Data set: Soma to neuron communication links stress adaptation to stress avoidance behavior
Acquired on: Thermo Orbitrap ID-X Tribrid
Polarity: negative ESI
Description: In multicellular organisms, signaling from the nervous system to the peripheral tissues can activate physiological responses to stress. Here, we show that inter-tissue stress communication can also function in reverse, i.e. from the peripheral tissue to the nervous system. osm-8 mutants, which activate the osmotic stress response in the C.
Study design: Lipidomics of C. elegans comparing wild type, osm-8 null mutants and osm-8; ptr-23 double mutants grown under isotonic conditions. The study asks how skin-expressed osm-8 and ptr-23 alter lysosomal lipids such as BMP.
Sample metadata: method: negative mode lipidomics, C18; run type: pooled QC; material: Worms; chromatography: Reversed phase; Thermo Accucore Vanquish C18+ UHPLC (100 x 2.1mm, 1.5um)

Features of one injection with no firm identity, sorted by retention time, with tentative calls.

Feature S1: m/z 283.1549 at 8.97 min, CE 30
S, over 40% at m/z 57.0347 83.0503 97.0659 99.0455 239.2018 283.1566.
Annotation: Ion formula C15H23O5-; adduct and structure open. A better scan would help confirm this. The spectrum may be mixed.
Peaks: 57.0347 C3H5O-; 83.0503 C5H7O-; 97.0659 C6H9O-; 99.0455 C5H7O2-; 283.1566 C15H23O5- precursor
Possible structures for C15H24O5 [M-H]- (probability): Harzianol acid, CC(=CC(=O)O)CC(C)CC(C)C(O)C1CCC(=O)O1 0.07; COC(=O)C(CC1CCC(C)O1)(C(=O)O)C1CCCC1 0.03; not listed 0.90

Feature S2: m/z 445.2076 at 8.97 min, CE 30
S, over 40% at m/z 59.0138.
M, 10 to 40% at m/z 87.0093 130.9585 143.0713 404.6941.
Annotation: Ion formula C21H33O10-; adduct and structure open. A better scan would help confirm this. The spectrum may be mixed.
Peaks: 59.0138 C2H3O2-; 87.0093 C3H3O3-; 143.0713 C7H11O3-

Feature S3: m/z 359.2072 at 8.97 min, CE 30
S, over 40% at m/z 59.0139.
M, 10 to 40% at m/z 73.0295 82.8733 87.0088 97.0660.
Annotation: Tentative composition C18H31O7-. The spectrum may be mixed.
Peaks: 59.0139 C2H3O2-; 73.0295 C3H5O2-; 87.0088 C3H3O3-; 97.0660 C6H9O-
